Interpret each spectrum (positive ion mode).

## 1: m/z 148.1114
> (56.9644, 0.105)
> (58.9945, 0.098)
> (65.0380, 0.159) "C5H5+ loss of C5H9N"
> (79.0535, 0.078) "C6H7+ loss of C4H7N"
> (84.0800, 0.097) "C5H10N+ loss of C5H4"
> (84.9589, 0.234)
> (91.0534, 0.100) "C7H7+ loss of C3H7N"
> (92.0487, 0.138) "C6H6N+ loss of C4H8"
> (94.0643, 0.150) "C6H8N+ loss of C4H6"
> (103.0536, 0.069) "C8H7+ loss of C2H7N"
> (106.0641, 0.106) "C7H8N+ loss of C3H6"
> (118.0648, 0.069) "C8H8N+ loss of C2H6"
> (120.0296, 0.070)
> (120.0434, 0.124)
> (120.0799, 0.271) "C8H10N+ loss of C2H4"
> (132.0800, 0.107) "C9H10N+ loss of CH4"
> (133.0877, 0.251)
> (148.1112, 1.000) "C10H14N+ precursor"
Call: Ion formula probably C10H14N+. Elutes at 375 s.

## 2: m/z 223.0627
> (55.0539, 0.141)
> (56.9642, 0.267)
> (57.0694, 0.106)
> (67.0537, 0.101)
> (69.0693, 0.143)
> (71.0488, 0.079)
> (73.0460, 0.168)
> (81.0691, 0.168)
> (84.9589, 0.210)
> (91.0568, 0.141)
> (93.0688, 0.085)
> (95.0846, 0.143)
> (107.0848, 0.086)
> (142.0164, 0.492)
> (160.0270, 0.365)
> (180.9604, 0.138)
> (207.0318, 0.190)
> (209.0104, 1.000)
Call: Low-mass fragments fit 107.0848 C8H11+, 95.0846 C7H11+, 93.0688 C7H9+, 81.0691 C6H9+, 71.0488 C4H7O+, 69.0693 C5H9+, 67.0537 C5H7+, 57.0694 C4H9+, 55.0539 C4H7+. No formula scored well. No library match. Elutes at 375 s.

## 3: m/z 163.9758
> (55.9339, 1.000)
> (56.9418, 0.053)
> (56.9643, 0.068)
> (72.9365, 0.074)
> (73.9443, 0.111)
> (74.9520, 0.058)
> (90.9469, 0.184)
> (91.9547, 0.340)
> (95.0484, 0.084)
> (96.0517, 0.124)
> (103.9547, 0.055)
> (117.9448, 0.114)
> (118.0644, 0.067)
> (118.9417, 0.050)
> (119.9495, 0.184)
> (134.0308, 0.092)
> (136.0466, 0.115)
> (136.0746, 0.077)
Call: Reads as inorganic or metal-containing ion. Elutes at 375 s.

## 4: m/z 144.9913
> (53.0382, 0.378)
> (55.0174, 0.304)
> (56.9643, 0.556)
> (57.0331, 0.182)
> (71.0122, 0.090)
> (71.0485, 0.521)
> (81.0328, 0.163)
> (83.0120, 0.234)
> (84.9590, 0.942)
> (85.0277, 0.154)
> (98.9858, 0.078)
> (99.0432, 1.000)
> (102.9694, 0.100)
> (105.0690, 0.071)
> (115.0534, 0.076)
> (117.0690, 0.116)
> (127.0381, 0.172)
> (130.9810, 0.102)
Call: Low-mass fragments fit 83.0120 C4H3O2+, 71.0122 C3H3O2+. No formula scored well. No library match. Elutes at 375 s.

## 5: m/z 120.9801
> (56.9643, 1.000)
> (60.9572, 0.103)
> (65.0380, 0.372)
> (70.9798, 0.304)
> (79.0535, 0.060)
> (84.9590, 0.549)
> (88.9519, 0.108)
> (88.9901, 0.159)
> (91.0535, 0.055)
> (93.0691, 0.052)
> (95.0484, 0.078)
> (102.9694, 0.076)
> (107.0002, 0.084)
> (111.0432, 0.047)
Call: Likely calcium adduct ion: CaCH5O4+. Elutes at 376 s.

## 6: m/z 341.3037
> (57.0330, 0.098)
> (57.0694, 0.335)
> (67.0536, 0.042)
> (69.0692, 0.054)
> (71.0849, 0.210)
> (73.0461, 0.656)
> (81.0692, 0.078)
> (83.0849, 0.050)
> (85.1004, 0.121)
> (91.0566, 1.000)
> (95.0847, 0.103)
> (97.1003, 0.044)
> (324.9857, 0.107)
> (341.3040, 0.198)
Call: Ion formula C21H41O3+; adduct and structure open. A better scan would help confirm this. Some main peaks are unassigned, so the spectrum may be mixed. Elutes at 376 s.

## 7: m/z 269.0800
> (142.0166, 0.066)
> (160.0270, 0.085)
> (223.0745, 0.105) "C15H11O2+ loss of CH2O2"
> (241.0847, 1.000) "C15H13O3+ loss of CO"
> (259.0952, 0.354)
Call: Ion formula probably C16H13O4+. Elutes at 377 s.

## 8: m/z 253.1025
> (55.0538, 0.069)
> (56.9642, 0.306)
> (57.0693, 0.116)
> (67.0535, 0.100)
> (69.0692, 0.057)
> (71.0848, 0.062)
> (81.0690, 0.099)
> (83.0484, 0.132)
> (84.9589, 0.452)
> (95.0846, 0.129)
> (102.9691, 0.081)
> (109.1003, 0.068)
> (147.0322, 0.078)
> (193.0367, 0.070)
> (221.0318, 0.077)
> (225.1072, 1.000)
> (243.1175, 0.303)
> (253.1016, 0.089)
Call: Mass differences fit CO to 225.1072. Low-mass fragments fit 109.1003 C8H13+, 95.0846 C7H11+, 83.0484 C5H7O+, 81.0690 C6H9+, 71.0848 C5H11+, 69.0692 C5H9+, 67.0535 C5H7+, 57.0693 C4H9+, 55.0538 C4H7+. No formula scored well. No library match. Elutes at 378 s.

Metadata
Organism or sample type: Homo sapiens
MS platform: Orbitrap Fusion Lumos
Study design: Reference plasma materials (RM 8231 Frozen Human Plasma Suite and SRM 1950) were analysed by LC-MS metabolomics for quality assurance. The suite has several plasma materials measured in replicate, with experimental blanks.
Sample: material: plasma (NIST RM 8231 suite); extract: cold ethanol protein precipitation; group: suite 1 material A; method: C18 HSS T3, positive mode
Title: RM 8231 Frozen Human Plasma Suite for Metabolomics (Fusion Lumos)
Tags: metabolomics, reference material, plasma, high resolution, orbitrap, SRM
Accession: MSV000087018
